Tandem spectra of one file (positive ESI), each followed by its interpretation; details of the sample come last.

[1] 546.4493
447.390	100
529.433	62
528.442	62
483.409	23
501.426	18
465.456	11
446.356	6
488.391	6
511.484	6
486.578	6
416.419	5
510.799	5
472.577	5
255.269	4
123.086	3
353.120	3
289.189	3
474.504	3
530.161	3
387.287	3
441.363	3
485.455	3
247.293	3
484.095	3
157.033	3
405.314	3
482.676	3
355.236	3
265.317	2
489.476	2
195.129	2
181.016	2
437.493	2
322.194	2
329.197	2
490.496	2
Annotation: Best ion formula, uncertain: C34H60NO4+. Elutes at 2845 s.

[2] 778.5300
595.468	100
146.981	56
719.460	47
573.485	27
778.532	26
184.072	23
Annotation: Best ion formula, uncertain: C42H78NNaO8P+. Likely class: Glycerophospholipids. Elutes at 2819 s.
Annotated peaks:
146.981 C2H5NaO4P+
719.460 C39H69NaO8P+ loss of C3H9N
778.532 C42H78NNaO8P+ (precursor)

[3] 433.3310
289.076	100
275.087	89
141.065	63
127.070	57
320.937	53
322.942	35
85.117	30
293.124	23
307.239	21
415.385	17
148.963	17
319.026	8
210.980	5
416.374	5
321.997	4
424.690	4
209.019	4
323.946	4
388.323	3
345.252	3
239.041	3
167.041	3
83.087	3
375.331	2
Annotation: Best ion formula, uncertain: C27H45O4+. A better scan would help confirm this. Some main peaks are unassigned, so the spectrum may be mixed. Elutes at 2920 s.

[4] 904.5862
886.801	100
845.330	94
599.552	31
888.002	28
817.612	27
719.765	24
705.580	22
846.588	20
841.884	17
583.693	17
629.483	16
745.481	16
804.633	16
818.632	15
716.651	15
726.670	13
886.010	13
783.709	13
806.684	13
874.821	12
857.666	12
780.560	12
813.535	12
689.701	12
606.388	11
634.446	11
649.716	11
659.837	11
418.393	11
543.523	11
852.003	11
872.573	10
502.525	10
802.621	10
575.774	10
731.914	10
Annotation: Best ion formula, uncertain: C47H87NO13P+. Some main peaks are unassigned, so the spectrum may be mixed. Elutes at 2874 s.

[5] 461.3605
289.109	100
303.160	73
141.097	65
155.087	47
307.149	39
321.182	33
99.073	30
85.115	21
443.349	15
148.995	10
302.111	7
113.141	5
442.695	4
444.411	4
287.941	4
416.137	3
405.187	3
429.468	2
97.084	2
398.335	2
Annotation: Best ion formula, uncertain: C29H49O4+. A better scan would help confirm this. Some main peaks are unassigned, so the spectrum may be mixed. Elutes at 2862 s.

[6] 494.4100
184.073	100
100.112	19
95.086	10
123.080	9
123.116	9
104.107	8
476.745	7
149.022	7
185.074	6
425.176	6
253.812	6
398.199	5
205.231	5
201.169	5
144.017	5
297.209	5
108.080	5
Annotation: Small ions: 123.116 C9H15+, 123.080 C8H11O+, 104.107 C5H14NO+, 100.112 C6H14N+, 95.086 C7H11+. Elutes at 2855 s.

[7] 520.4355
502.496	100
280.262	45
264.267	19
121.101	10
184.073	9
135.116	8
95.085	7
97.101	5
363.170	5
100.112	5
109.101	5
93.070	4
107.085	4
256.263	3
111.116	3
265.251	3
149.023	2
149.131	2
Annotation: Small ions: 135.116 C10H15+, 121.101 C9H13+, 97.101 C7H13+, 95.085 C7H11+. Elutes at 2851 s.

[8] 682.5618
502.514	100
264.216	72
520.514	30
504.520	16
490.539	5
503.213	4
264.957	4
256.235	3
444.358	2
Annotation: Likely inorganic or metal-containing ion. Elutes at 2918 s.

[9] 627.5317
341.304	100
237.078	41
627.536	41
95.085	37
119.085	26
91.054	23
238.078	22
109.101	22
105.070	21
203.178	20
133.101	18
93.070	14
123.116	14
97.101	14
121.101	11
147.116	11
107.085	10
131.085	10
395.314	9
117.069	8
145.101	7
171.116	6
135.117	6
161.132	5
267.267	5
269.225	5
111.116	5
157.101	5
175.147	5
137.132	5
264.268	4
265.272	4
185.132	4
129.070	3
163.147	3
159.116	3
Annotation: Best ion formula, uncertain: C41H71O4+. Elutes at 2864 s.
Annotated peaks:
91.054 C7H7+
93.070 C7H9+
95.085 C7H11+
97.101 C7H13+
105.070 C8H9+
107.085 C8H11+
109.101 C8H13+
111.116 C8H15+
117.069 C9H9+
119.085 C9H11+
121.101 C9H13+
123.116 C9H15+
131.085 C10H11+
133.101 C10H13+
135.117 C10H15+
137.132 C10H17+
145.101 C11H13+
147.116 C11H15+
157.101 C12H13+
161.132 C12H17+
171.116 C13H15+
175.147 C13H19+
203.178 C15H23+
267.267 C18H35O+
269.225 C20H29+
341.304 C21H41O3+
395.314 C24H43O4+
627.536 C41H71O4+ (precursor)

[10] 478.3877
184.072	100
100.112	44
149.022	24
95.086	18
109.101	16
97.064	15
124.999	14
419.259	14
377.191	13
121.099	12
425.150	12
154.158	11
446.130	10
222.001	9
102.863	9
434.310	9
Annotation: Small ions: 154.158 C10H20N+, 109.101 C8H13+, 100.112 C6H14N+, 97.064 C6H9O+, 95.086 C7H11+. Elutes at 2845 s.

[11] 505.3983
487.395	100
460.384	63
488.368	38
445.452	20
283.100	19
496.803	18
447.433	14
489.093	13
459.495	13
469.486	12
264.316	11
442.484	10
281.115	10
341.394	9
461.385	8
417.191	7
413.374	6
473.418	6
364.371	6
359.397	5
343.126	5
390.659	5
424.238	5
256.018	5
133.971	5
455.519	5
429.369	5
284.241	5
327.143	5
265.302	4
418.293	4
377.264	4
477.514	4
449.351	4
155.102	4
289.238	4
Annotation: Best ion formula, uncertain: C30H53N2O4+. Elutes at 2912 s.

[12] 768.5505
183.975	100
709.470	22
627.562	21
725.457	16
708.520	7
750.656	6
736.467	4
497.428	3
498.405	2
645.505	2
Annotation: Best ion formula, uncertain: C43H79NO8P+. A better scan would help confirm this. Elutes at 2818 s.

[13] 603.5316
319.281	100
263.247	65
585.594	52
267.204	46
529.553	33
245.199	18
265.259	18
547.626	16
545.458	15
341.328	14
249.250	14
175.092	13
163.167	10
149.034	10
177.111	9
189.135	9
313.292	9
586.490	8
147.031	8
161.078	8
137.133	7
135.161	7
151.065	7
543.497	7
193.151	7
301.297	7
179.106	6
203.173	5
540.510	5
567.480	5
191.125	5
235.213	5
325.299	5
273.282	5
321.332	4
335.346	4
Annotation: Ion formula C39H71O4+; adduct and structure open. A better scan would help confirm this. Elutes at 2829 s.

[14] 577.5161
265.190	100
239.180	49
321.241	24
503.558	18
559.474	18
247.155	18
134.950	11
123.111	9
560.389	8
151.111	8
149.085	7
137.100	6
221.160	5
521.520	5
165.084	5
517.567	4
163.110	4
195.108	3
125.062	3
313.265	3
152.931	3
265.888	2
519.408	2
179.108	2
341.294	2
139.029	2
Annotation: Ion formula C37H69O4+; adduct and structure open. A better scan would help confirm this. Elutes at 2882 s.

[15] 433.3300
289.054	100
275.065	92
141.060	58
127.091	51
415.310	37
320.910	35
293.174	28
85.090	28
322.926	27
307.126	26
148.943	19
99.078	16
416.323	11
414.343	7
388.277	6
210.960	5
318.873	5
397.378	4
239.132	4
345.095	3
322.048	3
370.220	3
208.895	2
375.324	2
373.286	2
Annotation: Best ion formula, uncertain: C27H45O4+. A better scan would help confirm this. Some main peaks are unassigned, so the spectrum may be mixed. Elutes at 2847 s.

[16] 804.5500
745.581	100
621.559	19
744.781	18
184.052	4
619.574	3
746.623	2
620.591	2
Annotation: Best ion formula, uncertain: C46H79NO8P+. Elutes at 2823 s.

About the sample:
Species: Mus musculus
MS platform: LTQ Orbitrap Velos
Method: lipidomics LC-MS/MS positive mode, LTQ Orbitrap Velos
Time: 1 days
Material: lung
Project: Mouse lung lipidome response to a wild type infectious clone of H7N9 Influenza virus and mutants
